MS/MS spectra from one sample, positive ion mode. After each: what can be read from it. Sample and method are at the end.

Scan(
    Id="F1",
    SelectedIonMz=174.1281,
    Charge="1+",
    peakList=[(78.9220,3),(114.0558,12),(118.0654,9,"C8H8N+"),(131.8386,2),(132.0810,22,"C9H10N+"),(144.0806,4,"C10H10N+"),(145.0890,5,"C10H11N+•"),(159.1037,6),(162.9543,3),(174.1279,100,"C12H16N+ (precursor)")]
)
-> [M+H]+ of C12H15N; best candidate, uncertain: 2,2,4-Trimethyl-1,2-dihydroquinoline, CC1=CC(C)(C)Nc2ccccc21. RT = 12.9 min.
Chance of each structure for C12H15N [M+H]+: 2,2,4-Trimethyl-1,2-dihydroquinoline, CC1=CC(C)(C)Nc2ccccc21: 0.64; none of these: 0.36

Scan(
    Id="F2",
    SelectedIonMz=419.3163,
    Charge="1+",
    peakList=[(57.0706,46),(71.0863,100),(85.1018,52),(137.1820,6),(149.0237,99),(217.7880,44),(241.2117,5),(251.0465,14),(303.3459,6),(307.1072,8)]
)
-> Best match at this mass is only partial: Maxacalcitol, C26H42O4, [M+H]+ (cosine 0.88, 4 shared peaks). Candidate ion formulas, none certain: C26H43O4+ (50% of fragment height). The first would be C26H42O4 as [M+H]+. If C26H43O4+: peaks explained: 149.0237 C8H5O3+, 85.1018 C6H13+, 71.0863 C5H11+, 57.0706 C4H9+. RT = 12.9 min

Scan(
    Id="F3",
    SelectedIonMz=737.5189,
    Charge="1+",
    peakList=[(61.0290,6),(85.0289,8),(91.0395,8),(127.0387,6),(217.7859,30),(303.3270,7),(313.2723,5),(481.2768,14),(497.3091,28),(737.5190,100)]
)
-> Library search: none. No confident formula. By mass alone: 91.0395 C3H7O3+, 85.0289 C4H5O2+, 61.0290 C2H5O2+. RT = 13.3 min

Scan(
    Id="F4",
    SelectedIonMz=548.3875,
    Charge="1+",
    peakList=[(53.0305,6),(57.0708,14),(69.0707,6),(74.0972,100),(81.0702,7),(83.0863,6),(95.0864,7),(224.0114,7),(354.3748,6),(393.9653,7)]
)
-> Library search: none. No confident formula. By mass alone: 83.0863 C6H11+, 81.0702 C6H9+. RT = 13.3 min

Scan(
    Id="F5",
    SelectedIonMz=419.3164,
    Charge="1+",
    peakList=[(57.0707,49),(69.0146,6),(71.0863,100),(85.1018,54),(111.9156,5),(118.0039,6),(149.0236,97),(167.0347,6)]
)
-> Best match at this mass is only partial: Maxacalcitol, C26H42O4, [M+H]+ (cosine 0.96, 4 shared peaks). Candidate ion formulas, none certain: C26H43O4+ (68% of fragment height). The first would be C26H42O4 as [M+H]+. If C26H43O4+: peaks explained: 167.0347 C8H7O4+, 149.0236 C8H5O3+, 85.1018 C6H13+, 71.0863 C5H11+, 57.0707 C4H9+. RT = 13.5 min

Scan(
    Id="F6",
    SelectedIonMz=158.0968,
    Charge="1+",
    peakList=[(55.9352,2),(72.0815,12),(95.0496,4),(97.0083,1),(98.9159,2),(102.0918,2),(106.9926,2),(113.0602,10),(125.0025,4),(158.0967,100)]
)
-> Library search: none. No confident formula. RT = 13.7 min

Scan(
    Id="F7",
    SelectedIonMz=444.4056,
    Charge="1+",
    peakList=[(53.9872,4),(57.0707,11,"C4H9+"),(74.0972,100,"C4H12N+"),(303.3126,6),(303.3464,5)]
)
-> Composition C26H54NO4+; not identified further. This scan alone may not settle the call. RT = 13.8 min.
Chance of each structure for C26H53NO4 [M+H]+: (1-hydroxy-3-octadecoxypropan-2-yl) N-butylcarbamate, CCCCCCCCCCCCCCCCCCOCC(CO)OC(=O)NCCCC: 0.10; none of these: 0.90

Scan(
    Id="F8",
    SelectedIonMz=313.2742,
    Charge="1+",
    peakList=[(57.0342,29,"C3H5O+"),(57.0707,100,"C4H9+"),(67.0550,17,"C5H7+"),(71.0862,68,"C5H11+"),(81.0706,21,"C6H9+"),(83.0863,18,"C6H11+"),(85.1017,41,"C6H13+"),(95.0862,37,"C7H11+"),(109.1017,18,"C8H13+"),(313.2741,50,"C19H37O3+ (precursor)")]
)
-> Likely the lipid MG 16:0 (C19H38O4, [M+H-H2O]+). RT = 13.9 min

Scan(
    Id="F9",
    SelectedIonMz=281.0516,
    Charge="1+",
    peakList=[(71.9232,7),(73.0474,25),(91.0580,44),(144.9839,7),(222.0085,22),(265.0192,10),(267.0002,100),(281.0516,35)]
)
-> Likely siloxane background ion. RT = 14.0 min

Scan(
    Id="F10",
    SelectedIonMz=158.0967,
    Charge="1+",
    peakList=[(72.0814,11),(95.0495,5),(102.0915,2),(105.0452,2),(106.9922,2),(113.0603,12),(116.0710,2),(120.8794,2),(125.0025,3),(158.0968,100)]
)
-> Ion formula probably C11H12N+. Possibly formed in the source. RT = 14.4 min

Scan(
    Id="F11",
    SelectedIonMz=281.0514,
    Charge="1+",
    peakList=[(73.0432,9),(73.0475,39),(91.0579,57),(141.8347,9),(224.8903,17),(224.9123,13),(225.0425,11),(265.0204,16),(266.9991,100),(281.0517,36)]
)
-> Likely siloxane background ion. RT = 14.4 min

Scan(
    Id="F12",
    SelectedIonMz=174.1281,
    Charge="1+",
    peakList=[(66.0776,3),(114.0554,11),(118.0656,7,"C8H8N+"),(132.0815,26,"C9H10N+"),(136.1438,3),(145.0884,6,"C10H11N+•"),(158.0967,5,"C11H12N+"),(159.1045,8,"C11H13N+•"),(166.0538,3),(174.1281,100,"C12H16N+ (precursor)")]
)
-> [M+H]+ of C12H15N; best candidate, uncertain: 2,2,4-Trimethyl-1,2-dihydroquinoline, CC1=CC(C)(C)Nc2ccccc21. RT = 14.5 min.
Chance of each structure for C12H15N [M+H]+: 2,2,4-Trimethyl-1,2-dihydroquinoline, CC1=CC(C)(C)Nc2ccccc21: 0.63; none of these: 0.37

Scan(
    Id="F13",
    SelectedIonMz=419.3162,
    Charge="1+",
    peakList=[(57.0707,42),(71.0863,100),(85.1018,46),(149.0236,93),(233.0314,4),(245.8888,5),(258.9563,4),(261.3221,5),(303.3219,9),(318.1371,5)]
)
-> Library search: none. Candidate ion formulas, none certain: C26H43O4+ (57% of fragment height). The first would be C26H42O4 as [M+H]+. If C26H43O4+: main product ions: 149.0236 C8H5O3+, 85.1018 C6H13+, 71.0863 C5H11+, 57.0707 C4H9+. RT = 14.6 min

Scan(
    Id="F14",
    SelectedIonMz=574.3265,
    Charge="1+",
    peakList=[(57.0707,49,"C4H9+"),(67.0550,12,"C5H7+"),(71.0863,47,"C5H11+"),(81.0706,20,"C6H9+"),(83.0862,19,"C6H11+"),(85.1018,32,"C6H13+"),(95.0861,34,"C7H11+"),(109.1018,20,"C8H13+"),(239.2374,41,"C16H31O+"),(313.2740,100,"C19H37O3+")]
)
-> A weak lead: SQMG 16:0, C25H48O11S, [M+NH4]+. RT = 14.7 min

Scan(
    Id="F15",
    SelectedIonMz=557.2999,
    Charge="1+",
    peakList=[(57.0706,88,"C4H9+"),(71.0862,83,"C5H11+"),(81.0706,35,"C6H9+"),(83.0863,37,"C6H11+"),(85.1018,54,"C6H13+"),(95.0861,58,"C7H11+"),(109.1018,35,"C8H13+"),(217.7536,46),(239.2382,45,"C16H31O+"),(313.2740,100,"C19H37O3+")]
)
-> Likely the lipid SQMG 16:0 (C25H48O11S, [M+H]+). RT = 14.7 min

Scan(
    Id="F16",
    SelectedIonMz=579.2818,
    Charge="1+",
    peakList=[(65.0720,5),(103.8619,5),(115.0370,7,"C3H8NaO3+"),(230.9941,7),(249.0039,12),(303.3055,7,"C22H39+"),(303.3402,9),(341.0492,6),(353.2666,100,"C19H38NaO4+"),(513.2412,6)]
)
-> Likely the lipid SQMG 16:0 (C25H48O11S, [M+Na]+). RT = 14.8 min

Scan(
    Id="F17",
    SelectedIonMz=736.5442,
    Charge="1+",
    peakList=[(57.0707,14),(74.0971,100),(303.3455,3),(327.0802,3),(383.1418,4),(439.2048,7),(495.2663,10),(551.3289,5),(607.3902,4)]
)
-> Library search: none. Candidate ion formulas, none certain: C46H75NO4P+ (70% of fragment height). By mass alone: 74.0971 C4H12N+. RT = 14.9 min

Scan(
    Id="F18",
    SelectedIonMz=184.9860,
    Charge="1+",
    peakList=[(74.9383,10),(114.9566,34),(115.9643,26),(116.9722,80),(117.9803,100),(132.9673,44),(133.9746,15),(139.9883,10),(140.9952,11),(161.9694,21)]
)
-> Likely inorganic or metal-containing ion. RT = 15.3 min

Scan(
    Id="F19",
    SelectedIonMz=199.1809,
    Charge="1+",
    peakList=[(72.0451,5,"C3H6NO+"),(74.0972,100,"C4H12N+"),(83.0861,4,"C6H11+"),(100.0761,27,"C5H10NO+"),(116.9724,17),(131.9960,6),(152.9699,6),(170.9788,5),(175.9857,18),(199.1809,20,"C11H23N2O+ (precursor)")]
)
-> Likely formula C11H22N2O ([M+H]+, ion C11H23N2O+). Likely class: Organic carbonic acids and derivatives. This scan alone may not settle the call. RT = 15.4 min.
Chance of each structure for C11H22N2O [M+H]+: 3-cyclohexyl-1,1-diethylurea, CCN(CC)C(=O)NC1CCCCC1: 0.18; none of these: 0.82

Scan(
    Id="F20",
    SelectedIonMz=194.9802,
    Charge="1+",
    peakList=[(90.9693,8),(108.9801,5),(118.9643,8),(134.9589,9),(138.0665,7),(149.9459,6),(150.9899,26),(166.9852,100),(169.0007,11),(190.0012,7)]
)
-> Likely inorganic or metal-containing ion. RT = 15.4 min

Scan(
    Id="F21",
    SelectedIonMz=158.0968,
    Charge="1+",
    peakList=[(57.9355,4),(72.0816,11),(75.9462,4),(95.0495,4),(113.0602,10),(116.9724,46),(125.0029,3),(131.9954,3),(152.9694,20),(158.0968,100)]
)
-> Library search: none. No confident formula. RT = 15.4 min

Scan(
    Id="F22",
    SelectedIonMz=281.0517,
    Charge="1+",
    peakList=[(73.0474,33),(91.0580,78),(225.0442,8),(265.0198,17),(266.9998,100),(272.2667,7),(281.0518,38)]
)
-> Likely siloxane background ion. RT = 15.4 min

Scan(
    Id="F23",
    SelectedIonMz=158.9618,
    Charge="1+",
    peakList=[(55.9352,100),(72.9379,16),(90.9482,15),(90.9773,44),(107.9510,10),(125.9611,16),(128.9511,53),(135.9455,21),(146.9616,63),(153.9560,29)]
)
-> Likely inorganic or metal-containing ion. RT = 15.6 min

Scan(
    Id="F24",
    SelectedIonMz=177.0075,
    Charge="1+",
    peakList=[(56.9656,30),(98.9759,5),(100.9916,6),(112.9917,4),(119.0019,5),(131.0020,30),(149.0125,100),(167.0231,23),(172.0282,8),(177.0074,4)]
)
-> Probably not a sample metabolite as such: calcium adduct ion, CaC4H9O5+. RT = 15.8 min

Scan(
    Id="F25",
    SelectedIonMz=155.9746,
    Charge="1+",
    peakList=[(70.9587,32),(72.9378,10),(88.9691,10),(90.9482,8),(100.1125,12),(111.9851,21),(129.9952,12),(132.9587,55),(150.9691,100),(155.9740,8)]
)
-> Likely inorganic or metal-containing ion. RT = 15.8 min

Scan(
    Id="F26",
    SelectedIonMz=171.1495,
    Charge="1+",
    peakList=[(55.0550,12,"C4H7+"),(70.9425,5),(72.0451,91,"C3H6NO+"),(83.0862,23,"C6H11+"),(88.9529,6),(89.0716,100,"C3H9N2O+"),(111.9690,3),(147.9654,4),(148.9773,5),(171.1496,84,"C9H19N2O+ (precursor)")]
)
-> Likely formula C9H18N2O ([M+H]+, ion C9H19N2O+). RT = 15.9 min.
Chance of each structure for C9H18N2O [M+H]+: 3-Cyclohexyl-1,1-dimethylurea, CN(C)C(=O)NC1CCCCC1: 0.28; none of these: 0.72

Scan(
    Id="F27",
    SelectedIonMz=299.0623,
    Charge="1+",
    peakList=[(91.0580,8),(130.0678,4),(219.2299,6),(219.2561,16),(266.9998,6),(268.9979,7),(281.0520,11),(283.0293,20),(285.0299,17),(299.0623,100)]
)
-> Likely metal adduct ion. RT = 16.0 min

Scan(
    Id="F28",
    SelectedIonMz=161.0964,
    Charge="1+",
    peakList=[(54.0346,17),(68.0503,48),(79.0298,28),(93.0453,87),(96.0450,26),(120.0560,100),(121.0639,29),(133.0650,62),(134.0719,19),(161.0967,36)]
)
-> Ion formula probably C11H13O+. RT = 16.2 min

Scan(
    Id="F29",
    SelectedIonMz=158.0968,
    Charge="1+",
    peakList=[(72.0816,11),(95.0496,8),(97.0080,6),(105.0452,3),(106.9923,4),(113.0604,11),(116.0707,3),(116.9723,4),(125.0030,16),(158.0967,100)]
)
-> Ion formula probably C11H12N+. Possibly formed in the source. RT = 16.3 min

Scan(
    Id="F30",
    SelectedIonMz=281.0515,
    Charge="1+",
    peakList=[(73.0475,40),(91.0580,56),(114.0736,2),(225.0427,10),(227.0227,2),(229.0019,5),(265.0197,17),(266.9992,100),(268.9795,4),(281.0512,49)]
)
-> Likely siloxane background ion. RT = 16.3 min

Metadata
Mass spectrometer: Q Exactive HF
Run type: pooled QC
Title: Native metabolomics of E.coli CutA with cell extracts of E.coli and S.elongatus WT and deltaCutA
